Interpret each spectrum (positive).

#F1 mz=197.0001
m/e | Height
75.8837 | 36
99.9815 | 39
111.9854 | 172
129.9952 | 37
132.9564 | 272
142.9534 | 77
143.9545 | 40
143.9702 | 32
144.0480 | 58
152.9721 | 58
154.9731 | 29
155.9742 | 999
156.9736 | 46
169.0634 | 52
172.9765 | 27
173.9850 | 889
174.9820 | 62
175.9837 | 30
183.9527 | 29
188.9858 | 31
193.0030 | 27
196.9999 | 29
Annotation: Reads as inorganic or metal-containing ion. Confidence 0.80. Retention time: 206 s.

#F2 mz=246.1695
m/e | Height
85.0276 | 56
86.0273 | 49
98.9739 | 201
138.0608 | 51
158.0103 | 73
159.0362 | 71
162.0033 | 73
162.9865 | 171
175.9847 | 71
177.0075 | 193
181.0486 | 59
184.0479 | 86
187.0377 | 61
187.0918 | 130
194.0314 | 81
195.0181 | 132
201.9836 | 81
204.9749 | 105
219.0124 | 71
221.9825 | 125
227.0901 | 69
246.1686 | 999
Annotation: The ion is C12H24NO4+. This scan alone may not settle the call. Retention time: 212 s.

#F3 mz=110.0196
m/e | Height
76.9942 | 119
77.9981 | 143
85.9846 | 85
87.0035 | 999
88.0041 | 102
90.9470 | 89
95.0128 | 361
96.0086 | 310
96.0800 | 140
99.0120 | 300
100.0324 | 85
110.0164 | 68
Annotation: Reads as magnesium adduct ion (MgC2H7O2Na+). This scan alone may not settle the call. Confidence 0.79. Retention time: 215 s.

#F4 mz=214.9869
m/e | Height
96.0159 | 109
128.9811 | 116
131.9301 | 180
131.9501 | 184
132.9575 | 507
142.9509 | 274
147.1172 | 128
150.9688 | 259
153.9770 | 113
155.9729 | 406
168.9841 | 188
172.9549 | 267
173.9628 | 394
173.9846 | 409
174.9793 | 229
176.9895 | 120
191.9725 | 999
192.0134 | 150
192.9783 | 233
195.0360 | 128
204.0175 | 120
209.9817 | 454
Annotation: Reads as inorganic or metal-containing ion. This scan alone may not settle the call. Confidence 0.78. Retention time: 216 s.

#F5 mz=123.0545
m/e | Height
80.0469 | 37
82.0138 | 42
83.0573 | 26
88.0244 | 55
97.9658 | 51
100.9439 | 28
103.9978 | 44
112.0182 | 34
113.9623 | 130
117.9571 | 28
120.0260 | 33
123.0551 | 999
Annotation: Best ion formula, uncertain: C6H7N2O+. This scan alone may not settle the call. Retention time: 223 s.

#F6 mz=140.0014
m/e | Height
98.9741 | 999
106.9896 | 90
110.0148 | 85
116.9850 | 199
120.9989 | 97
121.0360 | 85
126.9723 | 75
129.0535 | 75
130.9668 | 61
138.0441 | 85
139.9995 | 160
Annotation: Reads as inorganic or metal-containing ion. Confidence 0.80. Retention time: 229 s.

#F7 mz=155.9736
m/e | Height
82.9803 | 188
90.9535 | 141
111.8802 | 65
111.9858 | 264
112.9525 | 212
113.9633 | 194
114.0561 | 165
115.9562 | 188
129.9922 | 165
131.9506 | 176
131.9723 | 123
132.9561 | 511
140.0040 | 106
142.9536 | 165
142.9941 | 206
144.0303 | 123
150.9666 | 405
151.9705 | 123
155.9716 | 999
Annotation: Reads as inorganic or metal-containing ion. This scan alone may not settle the call. Confidence 0.75. Retention time: 236 s.

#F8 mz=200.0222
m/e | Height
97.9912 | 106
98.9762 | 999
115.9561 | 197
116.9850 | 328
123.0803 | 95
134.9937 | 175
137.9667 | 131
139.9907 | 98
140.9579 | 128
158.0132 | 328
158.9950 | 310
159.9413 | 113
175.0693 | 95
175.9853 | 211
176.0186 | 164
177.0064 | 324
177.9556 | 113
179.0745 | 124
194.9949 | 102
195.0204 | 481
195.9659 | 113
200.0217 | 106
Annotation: Reads as calcium adduct ion (CaC6H10NO4+). Confidence 0.97. Retention time: 238 s.

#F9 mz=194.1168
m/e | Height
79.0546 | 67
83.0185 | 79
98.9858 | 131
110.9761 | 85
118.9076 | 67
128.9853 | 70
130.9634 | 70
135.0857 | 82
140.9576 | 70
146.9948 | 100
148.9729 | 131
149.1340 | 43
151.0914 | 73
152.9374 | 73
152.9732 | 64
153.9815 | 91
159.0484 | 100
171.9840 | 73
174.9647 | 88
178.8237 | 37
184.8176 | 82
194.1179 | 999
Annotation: The ion is C11H16NO2+. This scan alone may not settle the call. Retention time: 241 s.

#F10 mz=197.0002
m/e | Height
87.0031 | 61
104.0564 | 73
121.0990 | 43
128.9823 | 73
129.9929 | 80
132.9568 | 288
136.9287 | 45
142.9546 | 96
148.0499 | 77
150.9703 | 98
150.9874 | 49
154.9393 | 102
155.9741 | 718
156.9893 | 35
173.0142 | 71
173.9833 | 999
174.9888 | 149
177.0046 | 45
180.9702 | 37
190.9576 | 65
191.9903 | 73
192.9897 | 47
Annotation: Reads as inorganic or metal-containing ion. Confidence 0.80. Retention time: 241 s.

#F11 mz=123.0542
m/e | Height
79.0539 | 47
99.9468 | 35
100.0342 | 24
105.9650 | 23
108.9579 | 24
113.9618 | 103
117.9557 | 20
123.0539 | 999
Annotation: Best ion formula, uncertain: C6H7N2O+. This scan alone may not settle the call. Retention time: 257 s.

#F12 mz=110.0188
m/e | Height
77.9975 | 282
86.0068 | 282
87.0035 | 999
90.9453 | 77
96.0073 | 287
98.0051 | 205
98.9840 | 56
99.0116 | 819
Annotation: Reads as magnesium adduct ion (MgC2H7O2Na+). Confidence 0.81. Retention time: 257 s.

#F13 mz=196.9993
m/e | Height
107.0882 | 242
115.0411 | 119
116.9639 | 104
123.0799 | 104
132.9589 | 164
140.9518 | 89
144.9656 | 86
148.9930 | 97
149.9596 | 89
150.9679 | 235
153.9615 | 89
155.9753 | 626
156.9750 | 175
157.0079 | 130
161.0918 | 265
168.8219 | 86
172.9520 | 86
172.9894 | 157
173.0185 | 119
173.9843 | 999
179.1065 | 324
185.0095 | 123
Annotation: Reads as inorganic or metal-containing ion. This scan alone may not settle the call. Confidence 0.78. Retention time: 264 s.

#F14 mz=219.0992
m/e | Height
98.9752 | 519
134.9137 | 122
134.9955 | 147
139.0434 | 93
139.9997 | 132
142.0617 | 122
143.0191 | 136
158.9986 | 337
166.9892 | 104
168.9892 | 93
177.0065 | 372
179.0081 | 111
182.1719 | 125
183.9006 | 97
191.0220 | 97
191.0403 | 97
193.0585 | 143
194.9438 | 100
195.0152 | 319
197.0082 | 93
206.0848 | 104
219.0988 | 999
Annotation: Best ion formula, uncertain: C11H16NaO3+. Another ion of the same compound would help confirm this. Some main peaks are unassigned, so the spectrum may be mixed. Retention time: 270 s.

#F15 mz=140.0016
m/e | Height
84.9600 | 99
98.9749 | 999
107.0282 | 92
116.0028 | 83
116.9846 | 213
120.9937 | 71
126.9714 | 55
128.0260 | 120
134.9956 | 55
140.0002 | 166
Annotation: Reads as inorganic or metal-containing ion. Confidence 0.80. Retention time: 271 s.

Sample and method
Acquired on: maXis
Run type: pooled QC
Title: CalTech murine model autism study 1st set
